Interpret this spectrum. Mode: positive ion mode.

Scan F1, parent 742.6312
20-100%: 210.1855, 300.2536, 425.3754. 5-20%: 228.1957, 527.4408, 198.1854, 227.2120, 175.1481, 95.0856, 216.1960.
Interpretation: Fragments with one fitting formula: 95.0856 C7H11+. Tentative formulas, best first: C42H84N3O7+ 0.36. tR 9.4 min.

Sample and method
Source given for the study: Ocean Environmental Samples
MS platform: Q Exactive
Method: Q Exactive
Dataset: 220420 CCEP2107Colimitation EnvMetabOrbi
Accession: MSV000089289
